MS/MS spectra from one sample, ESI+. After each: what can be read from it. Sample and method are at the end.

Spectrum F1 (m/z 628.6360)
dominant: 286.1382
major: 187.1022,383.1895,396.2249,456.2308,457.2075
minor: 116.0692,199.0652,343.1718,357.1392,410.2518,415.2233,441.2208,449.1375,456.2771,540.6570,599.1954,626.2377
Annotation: Fragments with one fitting formula: 116.0692 C5H10NO2+. Elutes at 3.0 min.

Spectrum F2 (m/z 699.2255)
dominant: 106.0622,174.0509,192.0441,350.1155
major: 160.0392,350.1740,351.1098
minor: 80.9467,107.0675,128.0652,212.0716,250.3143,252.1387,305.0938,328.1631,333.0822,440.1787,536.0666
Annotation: Ion formula probably C32H39N6O8S2+. (p = 0.80). Elutes at 3.1 min.
Peak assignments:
80.9467 = HOS2+
160.0392 = C9H6NO2+
174.0509 = C5H8N3O4+

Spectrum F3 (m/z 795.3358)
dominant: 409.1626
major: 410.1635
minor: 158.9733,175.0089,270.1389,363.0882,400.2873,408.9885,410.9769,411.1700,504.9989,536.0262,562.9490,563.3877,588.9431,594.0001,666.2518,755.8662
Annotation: Ion formula probably C44H52NaO12+. This ion alone may not settle the call. (p = 0.70). Elutes at 5.6 min.
Peak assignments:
175.0089 = C2H7O9+

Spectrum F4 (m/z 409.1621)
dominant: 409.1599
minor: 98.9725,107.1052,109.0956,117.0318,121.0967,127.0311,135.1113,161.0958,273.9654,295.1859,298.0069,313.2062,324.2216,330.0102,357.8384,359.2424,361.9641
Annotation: Ion formula probably C22H26NaO6+. This scan alone may not settle the call. Elutes at 5.7 min.

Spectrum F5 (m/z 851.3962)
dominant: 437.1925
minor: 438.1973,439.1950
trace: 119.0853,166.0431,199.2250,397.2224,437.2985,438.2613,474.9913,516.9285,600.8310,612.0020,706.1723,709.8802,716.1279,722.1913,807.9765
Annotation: Ion formula probably C48H60NaO12+. This scan alone may not settle the call. (p = 0.77). Elutes at 6.1 min.
Peak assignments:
397.2224 = C21H33O7+

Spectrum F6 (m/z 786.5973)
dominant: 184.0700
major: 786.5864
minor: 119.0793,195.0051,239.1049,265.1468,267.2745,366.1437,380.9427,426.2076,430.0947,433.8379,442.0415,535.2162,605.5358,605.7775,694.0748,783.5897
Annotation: Ion formula probably C44H85NO8P+. Elutes at 6.2 min.

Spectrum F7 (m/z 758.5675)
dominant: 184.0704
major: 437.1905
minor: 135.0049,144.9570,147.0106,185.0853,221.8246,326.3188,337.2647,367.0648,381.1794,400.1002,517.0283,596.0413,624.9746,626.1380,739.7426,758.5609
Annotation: Ion formula probably C42H81NO8P+. Elutes at 6.2 min.

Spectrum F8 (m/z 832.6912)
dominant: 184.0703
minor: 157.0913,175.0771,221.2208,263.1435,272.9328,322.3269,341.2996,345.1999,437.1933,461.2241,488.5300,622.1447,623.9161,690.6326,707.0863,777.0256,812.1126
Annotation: Ion formula probably C47H96N2O7P+. The selected precursor is its M+1 isotope peak. Elutes at 6.4 min.

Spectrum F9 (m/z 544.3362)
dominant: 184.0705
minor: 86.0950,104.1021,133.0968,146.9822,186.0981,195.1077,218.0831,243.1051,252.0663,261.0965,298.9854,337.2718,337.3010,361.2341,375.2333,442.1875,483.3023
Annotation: The ion is C28H51NO7P+. This scan alone may not settle the call. Elutes at 6.5 min.

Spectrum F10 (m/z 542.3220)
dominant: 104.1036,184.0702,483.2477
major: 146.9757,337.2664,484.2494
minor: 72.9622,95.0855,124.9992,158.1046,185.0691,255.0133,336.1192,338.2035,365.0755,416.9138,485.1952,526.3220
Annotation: Tentatively the lipid LPC 18:2 (C26H50NO7P, [M+Na]+). Elutes at 6.5 min.

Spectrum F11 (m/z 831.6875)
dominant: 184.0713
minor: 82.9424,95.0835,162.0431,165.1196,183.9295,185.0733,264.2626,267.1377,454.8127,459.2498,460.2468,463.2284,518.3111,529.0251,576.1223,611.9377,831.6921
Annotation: Tentatively the lipid SM 42:1;O3 (C47H95N2O7P, [M+H]+). This scan alone may not settle the call. (p = 0.64). Elutes at 6.7 min.
Peak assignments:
267.1377 = C18H19O2+
831.6921 = precursor

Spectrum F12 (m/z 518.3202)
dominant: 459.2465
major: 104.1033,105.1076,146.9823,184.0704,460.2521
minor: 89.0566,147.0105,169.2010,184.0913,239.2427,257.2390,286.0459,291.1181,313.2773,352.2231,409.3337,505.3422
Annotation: Ion formula probably C24H50NNaO7P+. Class: Glycerophospholipids. (p = 0.57). Elutes at 6.7 min.
Peak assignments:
459.2465 = C21H41NaO7P+ loss of C3H9N

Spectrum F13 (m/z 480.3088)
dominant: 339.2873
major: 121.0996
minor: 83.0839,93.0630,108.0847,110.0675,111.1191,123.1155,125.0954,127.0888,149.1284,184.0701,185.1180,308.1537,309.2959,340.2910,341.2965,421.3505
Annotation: Ion formula probably C23H47NO7P+. Elutes at 6.7 min.

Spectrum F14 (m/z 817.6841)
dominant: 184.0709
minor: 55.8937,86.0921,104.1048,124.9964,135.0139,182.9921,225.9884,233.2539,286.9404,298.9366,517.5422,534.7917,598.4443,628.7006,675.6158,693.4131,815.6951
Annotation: Ion formula probably C46H94N2O7P+. This scan alone may not settle the call. Elutes at 6.8 min.

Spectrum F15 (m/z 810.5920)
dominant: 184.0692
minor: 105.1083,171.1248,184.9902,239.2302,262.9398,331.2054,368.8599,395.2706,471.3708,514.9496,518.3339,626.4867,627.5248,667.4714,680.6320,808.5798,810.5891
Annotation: Ion formula probably C44H86NNaO8P+. This ion alone may not settle the call. (p = 0.82). Elutes at 6.8 min.

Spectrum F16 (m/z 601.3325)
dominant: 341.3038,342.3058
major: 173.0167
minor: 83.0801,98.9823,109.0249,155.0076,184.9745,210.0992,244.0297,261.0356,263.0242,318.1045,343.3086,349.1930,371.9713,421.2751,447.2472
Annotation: Tentatively the lipid LPI 18:0 (C27H53O12P, [M+H]+). (p = 0.64). Elutes at 7.1 min.
Peak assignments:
261.0356 = C6H14O9P+
341.3038 = C21H41O3+
421.2751 = C21H41O8+

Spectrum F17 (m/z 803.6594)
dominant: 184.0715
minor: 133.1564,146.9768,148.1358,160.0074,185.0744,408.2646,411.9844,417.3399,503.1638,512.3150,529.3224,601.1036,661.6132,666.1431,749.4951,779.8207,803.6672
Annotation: Ion formula probably C45H92N2O7P+. Elutes at 7.1 min.

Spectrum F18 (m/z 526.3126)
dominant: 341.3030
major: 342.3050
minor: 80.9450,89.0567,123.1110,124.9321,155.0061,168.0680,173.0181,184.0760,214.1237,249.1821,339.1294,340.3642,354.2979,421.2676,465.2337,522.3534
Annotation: Tentatively the lipid LPS 18:0 (C24H48NO9P, [M+H]+). Elutes at 7.2 min.

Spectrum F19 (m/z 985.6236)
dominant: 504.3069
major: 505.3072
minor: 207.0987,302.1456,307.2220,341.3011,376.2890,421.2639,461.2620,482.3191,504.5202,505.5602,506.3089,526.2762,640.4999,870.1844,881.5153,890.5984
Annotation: Ion formula probably C46H96N2NaO14P2+. This scan alone may not settle the call. (p = 0.76). Elutes at 7.3 min.
Peak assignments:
341.3011 = C21H41O3+

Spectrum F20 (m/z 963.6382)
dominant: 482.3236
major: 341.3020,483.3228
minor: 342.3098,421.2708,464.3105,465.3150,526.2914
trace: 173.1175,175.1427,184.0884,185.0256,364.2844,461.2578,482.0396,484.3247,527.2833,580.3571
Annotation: Ion formula probably C46H97N2O14P2+. This scan alone may not settle the call. (p = 0.69). Elutes at 7.3 min.
Peak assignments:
341.3020 = C21H41O3+
364.2844 = C22H38NO3+
580.3571 = C28H55NO9P+

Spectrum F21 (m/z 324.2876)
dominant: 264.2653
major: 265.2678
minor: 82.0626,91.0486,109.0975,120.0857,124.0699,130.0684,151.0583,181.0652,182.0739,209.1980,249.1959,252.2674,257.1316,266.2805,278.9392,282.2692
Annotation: Ion formula probably C20H38NO2+. Some main peaks are unassigned, so the spectrum may be mixed. Elutes at 7.4 min.

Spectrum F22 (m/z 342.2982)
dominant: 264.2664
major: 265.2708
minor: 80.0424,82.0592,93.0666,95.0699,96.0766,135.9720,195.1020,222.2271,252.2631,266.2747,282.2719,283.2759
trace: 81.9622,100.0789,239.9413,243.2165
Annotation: Ion formula probably C20H40NO3+. (p = 0.81). Elutes at 7.4 min.
Peak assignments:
264.2664 = C18H34N+ loss of C2H6O3

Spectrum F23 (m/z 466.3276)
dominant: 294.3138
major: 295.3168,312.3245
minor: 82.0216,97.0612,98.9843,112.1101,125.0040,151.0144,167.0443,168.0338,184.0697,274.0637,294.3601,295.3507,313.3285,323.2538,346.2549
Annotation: Tentatively the lipid LPE O-18:1 (C23H48NO6P, [M+H]+). (p = 0.57). Elutes at 7.6 min.
Peak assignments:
98.9843 = H4O4P+
151.0144 = C4H8O4P+
294.3138 = C20H40N+
312.3245 = C20H42NO+

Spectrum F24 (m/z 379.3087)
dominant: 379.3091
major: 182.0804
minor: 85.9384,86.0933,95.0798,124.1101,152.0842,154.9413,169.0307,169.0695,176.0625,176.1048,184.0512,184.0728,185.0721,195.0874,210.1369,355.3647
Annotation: Ion formula probably C24H40N2Na+. This scan alone may not settle the call. Elutes at 8.0 min.

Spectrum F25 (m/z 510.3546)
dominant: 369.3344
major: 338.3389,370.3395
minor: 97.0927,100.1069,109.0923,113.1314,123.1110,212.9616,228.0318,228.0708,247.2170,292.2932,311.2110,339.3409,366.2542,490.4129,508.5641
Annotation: Ion formula probably C25H53NO7P+. Class: Glycerophospholipids. (p = 0.81). Elutes at 8.0 min.
Peak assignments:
113.1314 = C8H17+
338.3389 = C22H44NO+
369.3344 = C23H45O3+

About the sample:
Organism listed for the study: Homo sapiens
MS platform: maXis
Preparation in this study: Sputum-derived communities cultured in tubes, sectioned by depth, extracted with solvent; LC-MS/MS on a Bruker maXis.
Material: sputum culture section
Title: 3D WinCF Tubes
